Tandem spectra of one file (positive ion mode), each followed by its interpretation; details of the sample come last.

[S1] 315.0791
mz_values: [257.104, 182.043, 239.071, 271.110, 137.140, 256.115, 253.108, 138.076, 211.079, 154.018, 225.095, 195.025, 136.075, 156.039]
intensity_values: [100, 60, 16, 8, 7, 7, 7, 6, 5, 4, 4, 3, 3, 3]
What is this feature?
Ion formula probably C10H16N2NaO8+. Some main peaks are unassigned, so the spectrum may be mixed. Observed at 221 s.

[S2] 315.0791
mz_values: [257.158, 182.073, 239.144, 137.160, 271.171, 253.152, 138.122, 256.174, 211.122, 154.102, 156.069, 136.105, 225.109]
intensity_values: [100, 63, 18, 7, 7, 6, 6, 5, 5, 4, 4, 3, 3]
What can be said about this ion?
Ion formula probably C10H16N2NaO8+. A better scan would help confirm this. Some main peaks are unassigned, so the spectrum may be mixed. Observed at 211 s.

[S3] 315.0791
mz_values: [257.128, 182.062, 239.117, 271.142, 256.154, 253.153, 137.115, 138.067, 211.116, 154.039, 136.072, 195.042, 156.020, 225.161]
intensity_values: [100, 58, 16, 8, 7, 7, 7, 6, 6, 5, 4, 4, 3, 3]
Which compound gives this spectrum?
Ion formula probably C10H16N2NaO8+. A better scan would help confirm this. Some main peaks are unassigned, so the spectrum may be mixed. Observed at 217 s.

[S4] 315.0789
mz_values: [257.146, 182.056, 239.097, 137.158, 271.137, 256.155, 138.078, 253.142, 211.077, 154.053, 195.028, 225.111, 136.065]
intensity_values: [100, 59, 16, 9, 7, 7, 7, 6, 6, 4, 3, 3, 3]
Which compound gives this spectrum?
Ion formula probably C10H16N2NaO8+. A better scan would help confirm this. Some main peaks are unassigned, so the spectrum may be mixed. Observed at 220 s.

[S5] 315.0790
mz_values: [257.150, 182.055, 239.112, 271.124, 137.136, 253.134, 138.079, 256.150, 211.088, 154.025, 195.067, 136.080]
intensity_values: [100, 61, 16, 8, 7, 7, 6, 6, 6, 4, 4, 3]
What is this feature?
Composition C10H16N2NaO8+; not identified further. A better scan would help confirm this. Some main peaks are unassigned, so the spectrum may be mixed. Observed at 214 s.

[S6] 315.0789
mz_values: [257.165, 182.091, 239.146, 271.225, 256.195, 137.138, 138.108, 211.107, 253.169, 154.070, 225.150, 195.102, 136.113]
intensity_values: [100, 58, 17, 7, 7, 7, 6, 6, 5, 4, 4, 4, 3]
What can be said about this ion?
Ion formula probably C10H16N2NaO8+. A better scan would help confirm this. Some main peaks are unassigned, so the spectrum may be mixed. Observed at 222 s.

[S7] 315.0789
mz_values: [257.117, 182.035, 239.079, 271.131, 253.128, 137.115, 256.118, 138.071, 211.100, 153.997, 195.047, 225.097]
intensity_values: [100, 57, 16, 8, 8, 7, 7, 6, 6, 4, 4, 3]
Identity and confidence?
Ion formula probably C10H16N2NaO8+. A better scan would help confirm this. Some main peaks are unassigned, so the spectrum may be mixed. Observed at 218 s.

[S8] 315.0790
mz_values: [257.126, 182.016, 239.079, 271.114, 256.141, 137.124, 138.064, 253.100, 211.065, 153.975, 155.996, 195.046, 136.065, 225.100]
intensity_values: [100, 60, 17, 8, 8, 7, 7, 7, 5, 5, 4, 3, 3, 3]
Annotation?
Ion formula probably C10H16N2NaO8+. A better scan would help confirm this. Some main peaks are unassigned, so the spectrum may be mixed. Observed at 213 s.

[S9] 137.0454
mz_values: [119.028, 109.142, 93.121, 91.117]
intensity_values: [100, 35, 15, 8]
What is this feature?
Ion formula probably C4H9O5+. A better scan would help confirm this. Some main peaks are unassigned, so the spectrum may be mixed. Observed at 221 s.

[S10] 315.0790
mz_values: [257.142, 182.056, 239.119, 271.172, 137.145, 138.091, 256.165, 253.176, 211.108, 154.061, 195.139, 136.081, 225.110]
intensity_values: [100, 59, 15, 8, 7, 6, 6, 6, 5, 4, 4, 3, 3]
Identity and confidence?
Composition C10H16N2NaO8+; not identified further. A better scan would help confirm this. Some main peaks are unassigned, so the spectrum may be mixed. Observed at 212 s.

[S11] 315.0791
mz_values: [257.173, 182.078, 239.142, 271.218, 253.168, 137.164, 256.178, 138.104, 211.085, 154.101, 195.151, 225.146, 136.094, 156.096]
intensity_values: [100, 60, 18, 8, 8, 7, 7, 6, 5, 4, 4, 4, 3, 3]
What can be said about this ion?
Composition C10H16N2NaO8+; not identified further. A better scan would help confirm this. Some main peaks are unassigned, so the spectrum may be mixed. Observed at 215 s.

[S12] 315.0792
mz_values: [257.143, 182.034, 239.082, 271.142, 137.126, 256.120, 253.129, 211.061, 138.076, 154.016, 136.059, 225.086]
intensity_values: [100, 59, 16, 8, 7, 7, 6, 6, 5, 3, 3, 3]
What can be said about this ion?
Ion formula probably C10H16N2NaO8+. A better scan would help confirm this. Some main peaks are unassigned, so the spectrum may be mixed. Observed at 216 s.

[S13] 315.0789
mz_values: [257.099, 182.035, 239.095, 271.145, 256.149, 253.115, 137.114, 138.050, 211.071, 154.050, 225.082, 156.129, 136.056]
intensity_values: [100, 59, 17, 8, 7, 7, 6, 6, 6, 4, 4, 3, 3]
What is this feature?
Ion formula probably C10H16N2NaO8+. A better scan would help confirm this. Some main peaks are unassigned, so the spectrum may be mixed. Observed at 223 s.

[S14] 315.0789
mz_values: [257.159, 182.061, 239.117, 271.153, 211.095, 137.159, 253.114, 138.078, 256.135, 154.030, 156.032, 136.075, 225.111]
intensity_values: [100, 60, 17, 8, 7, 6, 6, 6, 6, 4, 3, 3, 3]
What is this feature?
Ion formula probably C10H16N2NaO8+. A better scan would help confirm this. Some main peaks are unassigned, so the spectrum may be mixed. Observed at 219 s.

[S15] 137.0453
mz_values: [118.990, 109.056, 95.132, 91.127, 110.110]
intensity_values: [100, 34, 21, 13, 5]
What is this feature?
Ion formula probably C5H5N4O+. A better scan would help confirm this. Some main peaks are unassigned, so the spectrum may be mixed. Observed at 223 s.

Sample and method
Organism or sample type: Homo sapiens
Mass spectrometer: LTQ Orbitrap Velos (Thermo Scientific)
Material: maternal plasma
Data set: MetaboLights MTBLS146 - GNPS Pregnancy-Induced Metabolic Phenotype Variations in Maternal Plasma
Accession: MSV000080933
